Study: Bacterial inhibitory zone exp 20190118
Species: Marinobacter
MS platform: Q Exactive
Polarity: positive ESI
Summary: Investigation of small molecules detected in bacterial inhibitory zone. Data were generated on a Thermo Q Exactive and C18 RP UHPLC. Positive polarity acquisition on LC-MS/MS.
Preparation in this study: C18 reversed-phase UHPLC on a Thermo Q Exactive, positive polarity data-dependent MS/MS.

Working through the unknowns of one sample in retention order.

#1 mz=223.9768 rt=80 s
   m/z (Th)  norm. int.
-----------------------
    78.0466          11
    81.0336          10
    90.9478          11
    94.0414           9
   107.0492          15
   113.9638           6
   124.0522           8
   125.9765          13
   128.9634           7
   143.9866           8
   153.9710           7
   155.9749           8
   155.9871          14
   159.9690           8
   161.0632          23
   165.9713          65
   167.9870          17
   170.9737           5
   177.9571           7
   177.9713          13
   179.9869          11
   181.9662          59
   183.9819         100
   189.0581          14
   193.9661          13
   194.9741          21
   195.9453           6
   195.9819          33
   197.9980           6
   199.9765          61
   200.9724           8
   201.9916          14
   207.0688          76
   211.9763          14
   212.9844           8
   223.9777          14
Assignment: Reads as inorganic or metal-containing ion. Confidence 0.80.

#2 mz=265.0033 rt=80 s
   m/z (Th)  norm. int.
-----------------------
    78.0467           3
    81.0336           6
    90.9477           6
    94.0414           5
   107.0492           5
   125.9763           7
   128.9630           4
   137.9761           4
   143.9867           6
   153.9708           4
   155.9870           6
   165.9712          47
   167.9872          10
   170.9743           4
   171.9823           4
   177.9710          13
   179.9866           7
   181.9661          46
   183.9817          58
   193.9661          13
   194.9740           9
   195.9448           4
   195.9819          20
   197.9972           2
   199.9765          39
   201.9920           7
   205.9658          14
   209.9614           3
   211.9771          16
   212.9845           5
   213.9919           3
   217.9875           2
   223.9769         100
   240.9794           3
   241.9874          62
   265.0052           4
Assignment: Reads as inorganic or metal-containing ion. Confidence 0.80.

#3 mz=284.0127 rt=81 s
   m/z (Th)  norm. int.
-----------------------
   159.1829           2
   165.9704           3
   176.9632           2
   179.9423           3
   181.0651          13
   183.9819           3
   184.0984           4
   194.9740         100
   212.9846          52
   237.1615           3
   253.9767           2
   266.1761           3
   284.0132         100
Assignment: Reads as inorganic or metal-containing ion. Confidence 0.80.

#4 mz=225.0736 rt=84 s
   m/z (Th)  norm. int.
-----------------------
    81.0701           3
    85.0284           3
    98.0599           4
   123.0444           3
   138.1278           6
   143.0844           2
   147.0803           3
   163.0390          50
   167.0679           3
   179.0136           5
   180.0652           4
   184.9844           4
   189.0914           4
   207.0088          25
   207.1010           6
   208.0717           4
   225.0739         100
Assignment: The ion is C9H14NaO5+. This ion alone may not settle the call.

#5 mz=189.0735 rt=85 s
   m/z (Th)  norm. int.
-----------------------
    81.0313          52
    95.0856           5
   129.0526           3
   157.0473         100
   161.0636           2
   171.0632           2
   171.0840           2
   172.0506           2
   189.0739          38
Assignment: Best ion formula, uncertain: C6H14NaO5+. Confidence 0.71.
Peak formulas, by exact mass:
- m/z 81.0313 C3H6NaO+
- m/z 157.0473 C5H10NaO4+ (loss of CH4O)
- m/z 189.0739 C6H14NaO5+ precursor

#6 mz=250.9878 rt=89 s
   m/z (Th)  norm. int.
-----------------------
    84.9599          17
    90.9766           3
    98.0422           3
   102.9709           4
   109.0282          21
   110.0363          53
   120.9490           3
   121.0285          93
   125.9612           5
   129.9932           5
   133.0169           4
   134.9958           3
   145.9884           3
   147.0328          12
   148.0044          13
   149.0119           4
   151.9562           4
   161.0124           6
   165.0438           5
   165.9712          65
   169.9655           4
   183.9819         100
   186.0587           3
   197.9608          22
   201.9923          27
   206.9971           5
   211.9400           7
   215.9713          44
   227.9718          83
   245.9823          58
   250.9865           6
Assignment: Reads as inorganic or metal-containing ion. Confidence 0.80.

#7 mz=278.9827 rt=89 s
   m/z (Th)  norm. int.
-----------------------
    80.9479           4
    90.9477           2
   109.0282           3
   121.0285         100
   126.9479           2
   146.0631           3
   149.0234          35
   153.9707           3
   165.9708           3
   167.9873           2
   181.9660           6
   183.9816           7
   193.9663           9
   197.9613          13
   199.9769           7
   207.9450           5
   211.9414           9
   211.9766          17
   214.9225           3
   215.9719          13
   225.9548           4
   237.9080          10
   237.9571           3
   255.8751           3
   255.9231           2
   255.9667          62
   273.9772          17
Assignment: Reads as inorganic or metal-containing ion. Confidence 0.80.

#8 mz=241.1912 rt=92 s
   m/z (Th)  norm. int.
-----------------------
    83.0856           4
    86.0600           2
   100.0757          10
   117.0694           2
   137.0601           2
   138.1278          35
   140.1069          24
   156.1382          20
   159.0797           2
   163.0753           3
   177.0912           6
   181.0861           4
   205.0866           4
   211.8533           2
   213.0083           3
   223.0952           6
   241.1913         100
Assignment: Best ion formula, uncertain: C13H25N2O2+. Confidence 0.80.
Peak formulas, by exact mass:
- m/z 83.0856 C6H11+
- m/z 86.0600 C4H8NO+
- m/z 100.0757 C5H10NO+
- m/z 117.0694 C9H9+
- m/z 138.1278 C9H16N+
- m/z 140.1069 C8H14NO+
- m/z 156.1382 C9H18NO+ (loss of C4H7NO)
- m/z 241.1913 C13H25N2O2+ precursor

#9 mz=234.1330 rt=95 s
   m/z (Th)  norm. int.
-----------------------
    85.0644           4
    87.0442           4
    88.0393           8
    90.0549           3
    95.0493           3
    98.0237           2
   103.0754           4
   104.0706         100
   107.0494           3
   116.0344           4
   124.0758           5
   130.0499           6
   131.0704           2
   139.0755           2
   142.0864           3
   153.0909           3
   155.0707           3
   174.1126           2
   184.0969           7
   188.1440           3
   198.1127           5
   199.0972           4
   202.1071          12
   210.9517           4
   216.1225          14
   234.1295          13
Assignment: [M+H]+ of C10H19NO5; best candidate, uncertain: Methyl pantothenate, COC(=O)CCNC(=O)C(O)C(C)(C)CO. Confidence 0.63.
Peak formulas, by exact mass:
- m/z 85.0644 C5H9O+
- m/z 88.0393 C3H6NO2+
- m/z 104.0706 C4H10NO2+
- m/z 124.0758 C7H10NO+
- m/z 130.0499 C5H8NO3+
- m/z 184.0969 C9H14NO3+ (loss of CH6O2)
- m/z 198.1127 C10H16NO3+ (loss of 2 H2O)
- m/z 199.0972 C10H15O4+ (loss of H2O + NH3)
- m/z 202.1071 C9H16NO4+ (loss of CH4O)
- m/z 216.1225 C10H18NO4+ (loss of H2O)
Possible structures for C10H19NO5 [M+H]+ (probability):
- Methyl pantothenate, COC(=O)CCNC(=O)C(O)C(C)(C)CO: 63%
- none of these: 37%

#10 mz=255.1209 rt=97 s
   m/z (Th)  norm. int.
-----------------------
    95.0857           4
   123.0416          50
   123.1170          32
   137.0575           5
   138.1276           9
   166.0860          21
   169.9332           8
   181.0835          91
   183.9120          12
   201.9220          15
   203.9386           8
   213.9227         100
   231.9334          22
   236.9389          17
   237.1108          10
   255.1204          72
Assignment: C11H20NaO5+; most likely C11H20O5 as [M+Na]+. No structure assigned.

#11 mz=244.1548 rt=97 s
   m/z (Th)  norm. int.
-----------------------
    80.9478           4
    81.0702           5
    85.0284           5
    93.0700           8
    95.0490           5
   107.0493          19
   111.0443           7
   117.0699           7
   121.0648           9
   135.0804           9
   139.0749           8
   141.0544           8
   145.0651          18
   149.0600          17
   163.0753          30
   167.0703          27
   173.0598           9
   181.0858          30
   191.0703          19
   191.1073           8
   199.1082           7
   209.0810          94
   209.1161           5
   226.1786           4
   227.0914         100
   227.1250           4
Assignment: Best ion formula, uncertain: C12H22NO4+. The call may need more than this one scan. Much of the strong signal is not assigned to this ion.

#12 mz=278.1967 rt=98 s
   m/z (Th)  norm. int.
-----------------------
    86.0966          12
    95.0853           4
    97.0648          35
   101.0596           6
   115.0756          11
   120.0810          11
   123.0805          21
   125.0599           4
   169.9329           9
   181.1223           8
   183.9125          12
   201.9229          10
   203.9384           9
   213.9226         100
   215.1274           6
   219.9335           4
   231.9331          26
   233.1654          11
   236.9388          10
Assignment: Fragments with one fitting formula: 86.0966 C5H12N+. No confident formula. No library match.

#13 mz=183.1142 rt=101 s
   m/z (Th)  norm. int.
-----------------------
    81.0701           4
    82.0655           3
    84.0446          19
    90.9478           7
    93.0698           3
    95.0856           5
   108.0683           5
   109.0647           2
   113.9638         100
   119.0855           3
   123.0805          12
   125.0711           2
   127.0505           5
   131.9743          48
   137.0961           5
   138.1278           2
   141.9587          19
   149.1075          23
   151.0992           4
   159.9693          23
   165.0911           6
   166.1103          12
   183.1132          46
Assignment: Fragments with one fitting formula: 95.0856 C7H11+, 84.0446 C4H6NO+. No confident formula. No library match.

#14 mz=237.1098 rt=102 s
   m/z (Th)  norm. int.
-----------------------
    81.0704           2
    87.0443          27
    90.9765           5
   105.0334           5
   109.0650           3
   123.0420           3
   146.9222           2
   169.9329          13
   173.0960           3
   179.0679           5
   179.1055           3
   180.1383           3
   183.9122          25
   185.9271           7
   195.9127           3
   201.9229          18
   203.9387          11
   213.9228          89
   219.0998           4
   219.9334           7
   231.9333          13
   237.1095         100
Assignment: Reads as inorganic or metal-containing ion. Confidence 0.80.

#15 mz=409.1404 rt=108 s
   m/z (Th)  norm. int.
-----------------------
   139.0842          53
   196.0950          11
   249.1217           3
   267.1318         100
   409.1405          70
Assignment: C17H26N2NaO6S+; most likely C17H26N2O6S as [M+Na]+. No structure assigned. This ion alone may not settle the call. Confidence 0.86.
Peak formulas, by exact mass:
- m/z 139.0842 C5H12N2NaO+
- m/z 196.0950 C8H15NNaO3+
- m/z 267.1318 C11H20N2NaO4+
- m/z 409.1405 C17H26N2NaO6S+ precursor

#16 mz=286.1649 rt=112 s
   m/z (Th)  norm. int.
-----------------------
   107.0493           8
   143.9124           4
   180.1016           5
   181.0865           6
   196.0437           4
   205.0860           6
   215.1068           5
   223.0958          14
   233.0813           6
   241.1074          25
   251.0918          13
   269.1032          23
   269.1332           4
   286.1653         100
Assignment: Best ion formula, uncertain: C14H24NO5+. Confidence 0.69.
Peak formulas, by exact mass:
- m/z 107.0493 C7H7O+
- m/z 180.1016 C10H14NO2+
- m/z 181.0865 C10H13O3+
- m/z 205.0860 C12H13O3+ (loss of C2H11NO2)
- m/z 215.1068 C14H15O2+ (loss of H9NO3)
- m/z 223.0958 C12H15O4+ (loss of C2H9NO)
- m/z 241.1074 C12H17O5+ (loss of C2H7N)
- m/z 286.1653 C14H24NO5+ precursor
